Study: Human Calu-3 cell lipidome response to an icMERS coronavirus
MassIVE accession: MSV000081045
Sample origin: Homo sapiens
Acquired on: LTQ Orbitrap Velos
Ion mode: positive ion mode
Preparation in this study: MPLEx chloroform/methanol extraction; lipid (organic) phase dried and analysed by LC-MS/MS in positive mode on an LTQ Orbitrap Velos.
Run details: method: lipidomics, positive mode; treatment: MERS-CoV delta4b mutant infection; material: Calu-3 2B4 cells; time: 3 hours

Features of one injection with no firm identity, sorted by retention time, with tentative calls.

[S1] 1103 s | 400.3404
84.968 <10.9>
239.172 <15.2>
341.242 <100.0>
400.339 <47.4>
Ion formula probably C23H46NO4+. Much of the strong signal is not assigned to this ion.

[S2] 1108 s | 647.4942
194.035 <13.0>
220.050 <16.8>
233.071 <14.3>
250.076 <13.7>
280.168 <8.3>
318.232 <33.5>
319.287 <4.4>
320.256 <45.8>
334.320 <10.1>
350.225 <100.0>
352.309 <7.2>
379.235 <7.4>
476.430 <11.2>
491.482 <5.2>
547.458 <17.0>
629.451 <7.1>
Likely formula C36H68N2O6 ([M+Na]+, ion C36H68N2NaO6+). This scan alone may not settle the call. (p = 0.72).
Assigned peaks: 280.168 = C19H22NO+; 320.256 = C18H35NNaO2+; 350.225 = C24H30O2+•; 476.430 = C27H58NO5+ (C9H10NNaO lost); 491.482 = C33H63O2+ (C3H5N2NaO4 lost)

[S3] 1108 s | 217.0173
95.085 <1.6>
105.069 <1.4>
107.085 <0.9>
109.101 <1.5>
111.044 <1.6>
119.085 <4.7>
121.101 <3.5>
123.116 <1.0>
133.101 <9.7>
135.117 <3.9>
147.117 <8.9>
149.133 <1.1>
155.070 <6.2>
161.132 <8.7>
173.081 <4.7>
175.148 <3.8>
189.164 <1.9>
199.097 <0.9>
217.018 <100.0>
Low-mass fragments fit 111.044 C6H7O2+.

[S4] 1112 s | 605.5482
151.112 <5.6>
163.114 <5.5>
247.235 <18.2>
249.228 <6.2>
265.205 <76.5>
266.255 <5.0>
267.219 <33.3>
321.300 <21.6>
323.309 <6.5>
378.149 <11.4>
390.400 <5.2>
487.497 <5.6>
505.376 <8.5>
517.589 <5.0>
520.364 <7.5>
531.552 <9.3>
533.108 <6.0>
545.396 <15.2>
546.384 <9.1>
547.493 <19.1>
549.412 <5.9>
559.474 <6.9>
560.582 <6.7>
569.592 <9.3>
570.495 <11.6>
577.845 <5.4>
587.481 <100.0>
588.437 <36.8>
Composition C39H73O4+; not identified further. This scan alone may not settle the call.

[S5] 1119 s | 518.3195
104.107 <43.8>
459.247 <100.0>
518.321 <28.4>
Likely the lipid LPC 16:0 (C24H50NO7P, [M+Na]+). (p = 0.73).
Assigned peaks: 104.107 = C5H14NO+; 459.247 = C21H41NaO7P+ (C3H9N lost); 518.321 = precursor

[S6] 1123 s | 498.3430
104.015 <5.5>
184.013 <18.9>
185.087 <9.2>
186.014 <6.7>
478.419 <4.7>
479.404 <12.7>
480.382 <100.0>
Ion formula probably C24H51NO7P+. The selected precursor is its M+2 isotope peak.

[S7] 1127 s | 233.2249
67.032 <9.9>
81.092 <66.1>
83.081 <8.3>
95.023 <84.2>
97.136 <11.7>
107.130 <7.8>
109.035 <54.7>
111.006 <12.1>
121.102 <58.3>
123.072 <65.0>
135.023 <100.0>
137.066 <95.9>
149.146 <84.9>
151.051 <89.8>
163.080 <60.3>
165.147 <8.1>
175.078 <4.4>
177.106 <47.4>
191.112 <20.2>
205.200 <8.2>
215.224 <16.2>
Composition C17H29+; not identified further. This scan alone may not settle the call. Much of the strong signal is not assigned to this ion.

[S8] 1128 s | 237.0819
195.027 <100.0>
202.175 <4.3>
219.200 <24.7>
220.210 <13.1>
Probably not a sample metabolite as such: calcium adduct ion, CaC8H21O3S+. This scan alone may not settle the call. (p = 0.91)

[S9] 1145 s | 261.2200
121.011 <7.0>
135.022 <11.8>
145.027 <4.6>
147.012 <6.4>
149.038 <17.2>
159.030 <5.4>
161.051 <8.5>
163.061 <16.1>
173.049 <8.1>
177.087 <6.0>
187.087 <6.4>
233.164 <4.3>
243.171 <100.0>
Ion formula probably C18H29O+. This scan alone may not settle the call. Much of the strong signal is not assigned to this ion.

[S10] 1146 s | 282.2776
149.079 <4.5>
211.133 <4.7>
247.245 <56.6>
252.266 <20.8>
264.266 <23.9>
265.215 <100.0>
Ion formula probably C18H36NO+. Much of the strong signal is not assigned to this ion.

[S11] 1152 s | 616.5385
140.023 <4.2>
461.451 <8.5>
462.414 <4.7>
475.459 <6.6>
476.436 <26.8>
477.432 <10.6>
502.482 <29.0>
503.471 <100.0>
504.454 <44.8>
Reads as inorganic or metal-containing ion. This scan alone may not settle the call. (p = 0.78)

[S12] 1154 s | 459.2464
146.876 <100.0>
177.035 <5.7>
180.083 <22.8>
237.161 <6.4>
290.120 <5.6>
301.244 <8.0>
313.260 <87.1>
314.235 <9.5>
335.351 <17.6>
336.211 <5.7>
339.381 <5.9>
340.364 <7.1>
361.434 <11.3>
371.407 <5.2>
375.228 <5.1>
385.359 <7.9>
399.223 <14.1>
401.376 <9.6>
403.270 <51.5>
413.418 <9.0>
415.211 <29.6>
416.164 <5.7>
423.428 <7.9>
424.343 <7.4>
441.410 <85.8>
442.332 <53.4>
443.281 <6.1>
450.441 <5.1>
Ion formula probably C21H41NaO7P+. This scan alone may not settle the call.

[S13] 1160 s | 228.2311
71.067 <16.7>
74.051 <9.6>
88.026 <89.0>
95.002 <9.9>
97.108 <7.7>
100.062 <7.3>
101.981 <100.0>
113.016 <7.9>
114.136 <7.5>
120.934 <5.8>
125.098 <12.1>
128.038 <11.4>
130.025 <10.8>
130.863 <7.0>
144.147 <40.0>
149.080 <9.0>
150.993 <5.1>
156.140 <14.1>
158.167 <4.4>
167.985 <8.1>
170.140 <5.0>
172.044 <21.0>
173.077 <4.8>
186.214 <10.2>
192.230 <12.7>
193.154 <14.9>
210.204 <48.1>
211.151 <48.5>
Ion formula probably C14H30NO+. Much of the strong signal is not assigned to this ion.

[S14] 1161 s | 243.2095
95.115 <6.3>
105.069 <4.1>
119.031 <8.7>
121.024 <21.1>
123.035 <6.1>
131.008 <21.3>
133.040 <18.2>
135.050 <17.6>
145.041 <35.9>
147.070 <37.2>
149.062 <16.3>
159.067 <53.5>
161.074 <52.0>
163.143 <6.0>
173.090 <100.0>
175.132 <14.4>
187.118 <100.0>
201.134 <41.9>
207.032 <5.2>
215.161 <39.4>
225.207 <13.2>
Composition C18H27+; not identified further. This scan alone may not settle the call. Much of the strong signal is not assigned to this ion.

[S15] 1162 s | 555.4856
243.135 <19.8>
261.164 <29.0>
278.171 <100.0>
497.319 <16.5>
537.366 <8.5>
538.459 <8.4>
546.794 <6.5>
Ion formula probably C36H63N2O2+. Another ion of the same compound would help confirm this. Much of the strong signal is not assigned to this ion.

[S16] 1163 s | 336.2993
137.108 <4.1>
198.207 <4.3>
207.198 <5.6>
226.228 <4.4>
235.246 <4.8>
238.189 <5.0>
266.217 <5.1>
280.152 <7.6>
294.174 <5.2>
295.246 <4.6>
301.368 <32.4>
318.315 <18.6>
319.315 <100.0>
Ion formula probably C20H38N3O+. This scan alone may not settle the call. Much of the strong signal is not assigned to this ion.

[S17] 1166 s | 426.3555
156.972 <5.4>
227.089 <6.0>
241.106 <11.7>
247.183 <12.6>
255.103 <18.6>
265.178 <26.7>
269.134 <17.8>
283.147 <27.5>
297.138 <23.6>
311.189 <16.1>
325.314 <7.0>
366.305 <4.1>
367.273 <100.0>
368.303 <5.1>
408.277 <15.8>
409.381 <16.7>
Ion formula probably C25H48NO4+. This scan alone may not settle the call.

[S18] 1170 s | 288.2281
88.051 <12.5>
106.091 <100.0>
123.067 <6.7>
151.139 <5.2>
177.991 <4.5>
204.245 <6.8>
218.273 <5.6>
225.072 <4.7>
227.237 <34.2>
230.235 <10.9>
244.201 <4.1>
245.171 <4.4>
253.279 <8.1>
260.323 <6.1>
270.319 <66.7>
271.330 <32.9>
Ion formula probably C17H31NNaO+. Another ion of the same compound would help confirm this. Much of the strong signal is not assigned to this ion.

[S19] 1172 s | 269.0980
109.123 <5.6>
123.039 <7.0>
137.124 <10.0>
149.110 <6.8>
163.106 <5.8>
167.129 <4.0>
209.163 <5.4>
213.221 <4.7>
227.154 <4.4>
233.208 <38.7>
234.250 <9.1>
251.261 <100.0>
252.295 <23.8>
Ion formula probably C17H17OS+. This scan alone may not settle the call. Much of the strong signal is not assigned to this ion.
